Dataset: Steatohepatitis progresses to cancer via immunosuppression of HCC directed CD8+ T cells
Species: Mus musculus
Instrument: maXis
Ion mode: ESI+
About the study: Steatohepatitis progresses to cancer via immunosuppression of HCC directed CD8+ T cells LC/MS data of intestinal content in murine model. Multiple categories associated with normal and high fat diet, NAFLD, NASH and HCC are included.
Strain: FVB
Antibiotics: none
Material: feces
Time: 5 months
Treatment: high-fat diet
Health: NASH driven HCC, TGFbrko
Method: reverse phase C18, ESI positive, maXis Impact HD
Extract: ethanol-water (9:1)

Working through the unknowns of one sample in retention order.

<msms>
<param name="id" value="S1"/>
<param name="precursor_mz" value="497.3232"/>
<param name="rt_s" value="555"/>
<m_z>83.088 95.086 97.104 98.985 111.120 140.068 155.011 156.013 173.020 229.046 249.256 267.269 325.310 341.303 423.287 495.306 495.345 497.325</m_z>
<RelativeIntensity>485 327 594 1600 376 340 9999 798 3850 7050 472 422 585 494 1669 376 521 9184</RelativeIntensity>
<annotation>"" "" "" "H4O4P+" "" "" "C3H8O5P+" "" "C3H10O6P+" "" "" "C18H35O+" "C21H41O2+" "" "C21H44O6P+ (loss of C3H6O2)" "" "" "C24H50O8P+ precursor"</annotation>
</msms>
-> Likely the lipid LPG O-18:1 (C24H49O8P, [M+H]+). (p = 0.89)

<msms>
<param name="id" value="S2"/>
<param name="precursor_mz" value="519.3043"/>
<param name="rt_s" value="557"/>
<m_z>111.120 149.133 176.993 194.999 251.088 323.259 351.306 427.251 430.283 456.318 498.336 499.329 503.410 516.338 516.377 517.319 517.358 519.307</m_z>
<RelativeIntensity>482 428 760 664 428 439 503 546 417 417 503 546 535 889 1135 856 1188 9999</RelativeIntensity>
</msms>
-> Low-mass fragments fit 149.133 C11H17+.

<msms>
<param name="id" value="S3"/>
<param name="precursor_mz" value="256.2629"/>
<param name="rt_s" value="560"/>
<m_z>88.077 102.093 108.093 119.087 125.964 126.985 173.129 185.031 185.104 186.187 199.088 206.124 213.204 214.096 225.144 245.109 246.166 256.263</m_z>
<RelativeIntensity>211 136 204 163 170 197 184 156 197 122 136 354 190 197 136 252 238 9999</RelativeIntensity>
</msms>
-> Composition C16H34NO+; not identified further. This scan alone may not settle the call.

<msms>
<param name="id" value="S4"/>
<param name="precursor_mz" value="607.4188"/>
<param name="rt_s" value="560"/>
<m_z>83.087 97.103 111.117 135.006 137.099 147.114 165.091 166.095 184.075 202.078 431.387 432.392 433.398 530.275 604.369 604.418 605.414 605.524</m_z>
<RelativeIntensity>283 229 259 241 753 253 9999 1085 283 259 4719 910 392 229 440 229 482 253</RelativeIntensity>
<annotation>"" "" "" "" "" "" "C10H13O2+" "" "" "" "C29H51O2+" "" "" "" "" "" "" ""</annotation>
</msms>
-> Best ion formula, uncertain: C35H59O8+. This scan alone may not settle the call. (p = 0.82)

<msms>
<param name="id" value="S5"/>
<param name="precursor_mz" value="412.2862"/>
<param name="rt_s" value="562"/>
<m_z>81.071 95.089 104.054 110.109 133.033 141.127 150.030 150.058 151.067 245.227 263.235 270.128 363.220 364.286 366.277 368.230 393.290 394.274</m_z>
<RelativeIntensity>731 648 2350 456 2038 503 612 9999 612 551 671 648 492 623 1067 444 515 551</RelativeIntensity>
<annotation>"" "" "" "" "" "" "" "C5H12NO2S+" "" "C18H29+" "" "" "" "C22H38NO3+ (loss of CH4S)" "" "" "" ""</annotation>
</msms>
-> Likely the lipid FA 18:2 amide of methionine (C23H41NO3S, [M+H]+). (p = 0.75)

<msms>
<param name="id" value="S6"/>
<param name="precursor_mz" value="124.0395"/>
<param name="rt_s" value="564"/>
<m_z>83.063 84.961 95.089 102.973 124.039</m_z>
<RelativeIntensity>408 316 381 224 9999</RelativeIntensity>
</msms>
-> Best ion formula, uncertain: C6H6NO2+. This scan alone may not settle the call.

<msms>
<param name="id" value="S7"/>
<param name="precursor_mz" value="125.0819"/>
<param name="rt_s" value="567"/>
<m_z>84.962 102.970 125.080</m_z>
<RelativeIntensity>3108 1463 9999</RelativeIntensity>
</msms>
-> Best ion formula, uncertain: C5H9N4+. This scan alone may not settle the call.

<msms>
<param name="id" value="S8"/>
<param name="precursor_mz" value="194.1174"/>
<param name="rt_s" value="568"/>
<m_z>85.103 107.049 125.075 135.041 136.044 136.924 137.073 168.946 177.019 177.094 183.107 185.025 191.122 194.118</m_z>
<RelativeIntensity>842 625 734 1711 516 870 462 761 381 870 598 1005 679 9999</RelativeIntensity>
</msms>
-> Best ion formula, uncertain: C11H16NO2+.

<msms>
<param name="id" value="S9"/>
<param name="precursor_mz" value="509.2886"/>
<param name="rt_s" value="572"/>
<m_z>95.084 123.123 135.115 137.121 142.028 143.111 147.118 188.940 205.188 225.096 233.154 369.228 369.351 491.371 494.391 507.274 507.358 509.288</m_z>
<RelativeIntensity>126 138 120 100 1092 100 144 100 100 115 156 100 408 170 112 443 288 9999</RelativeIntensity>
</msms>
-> Best ion formula, uncertain: C29H42NaO6+. This ion alone may not settle the call.

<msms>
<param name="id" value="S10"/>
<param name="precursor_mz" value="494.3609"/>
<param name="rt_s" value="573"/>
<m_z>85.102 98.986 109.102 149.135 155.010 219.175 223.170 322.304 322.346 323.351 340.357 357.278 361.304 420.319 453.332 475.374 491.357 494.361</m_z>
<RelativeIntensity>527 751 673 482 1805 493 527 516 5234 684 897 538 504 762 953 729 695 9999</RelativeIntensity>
<annotation>"C6H13+" "" "" "" "C3H8O5P+" "C15H23O+" "C14H23O2+" "" "C22H44N+" "" "C22H46NO+" "C24H37O2+" "" "" "C23H50O6P+ (loss of C2H3N)" "" "" "C25H53NO6P+ precursor"</annotation>
</msms>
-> Tentatively the lipid LPE O-20:1 (C25H52NO6P, [M+H]+). (p = 0.58)

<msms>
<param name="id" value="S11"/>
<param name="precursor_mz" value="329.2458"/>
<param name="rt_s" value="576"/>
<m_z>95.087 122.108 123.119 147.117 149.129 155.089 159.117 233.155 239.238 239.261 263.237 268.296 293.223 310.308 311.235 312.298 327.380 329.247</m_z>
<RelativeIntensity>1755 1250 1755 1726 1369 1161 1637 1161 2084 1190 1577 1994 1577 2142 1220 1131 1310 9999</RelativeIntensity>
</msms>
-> Best ion formula, uncertain: C22H33O2+. This scan alone may not settle the call.

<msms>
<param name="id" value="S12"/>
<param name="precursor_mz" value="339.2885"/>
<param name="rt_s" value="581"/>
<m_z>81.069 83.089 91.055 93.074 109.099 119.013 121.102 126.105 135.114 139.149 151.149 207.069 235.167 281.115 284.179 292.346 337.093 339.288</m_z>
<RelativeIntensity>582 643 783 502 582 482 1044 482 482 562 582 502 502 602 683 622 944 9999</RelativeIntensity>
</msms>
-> Best ion formula, uncertain: C21H39O3+.

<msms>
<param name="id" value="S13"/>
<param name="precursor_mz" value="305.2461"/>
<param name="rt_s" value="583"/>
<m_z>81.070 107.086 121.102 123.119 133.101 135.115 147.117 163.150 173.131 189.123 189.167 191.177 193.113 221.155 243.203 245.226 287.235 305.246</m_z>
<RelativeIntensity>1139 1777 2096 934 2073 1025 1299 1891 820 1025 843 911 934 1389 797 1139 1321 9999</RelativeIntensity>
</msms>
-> Mass differences fit C2H4O2 to 245.226. Low-mass fragments fit 147.117 C11H15+, 133.101 C10H13+, 121.102 C9H13+, 107.086 C8H11+, 81.070 C6H9+.

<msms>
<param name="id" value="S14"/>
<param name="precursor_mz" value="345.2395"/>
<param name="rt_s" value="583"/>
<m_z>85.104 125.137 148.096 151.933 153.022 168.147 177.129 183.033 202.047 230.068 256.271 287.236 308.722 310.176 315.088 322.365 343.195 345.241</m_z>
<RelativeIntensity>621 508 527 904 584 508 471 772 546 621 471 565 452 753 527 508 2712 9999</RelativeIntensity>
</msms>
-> Composition C20H34NaO3+; not identified further. This ion alone may not settle the call.

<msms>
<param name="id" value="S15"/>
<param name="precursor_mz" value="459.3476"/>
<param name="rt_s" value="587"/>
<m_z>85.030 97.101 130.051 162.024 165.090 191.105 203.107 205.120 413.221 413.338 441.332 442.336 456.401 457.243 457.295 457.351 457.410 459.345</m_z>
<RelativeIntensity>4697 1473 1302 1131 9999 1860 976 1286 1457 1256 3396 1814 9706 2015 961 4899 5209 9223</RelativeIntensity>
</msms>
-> Composition C29H47O4+; not identified further. This scan alone may not settle the call. Much of the strong signal is not assigned to this ion.
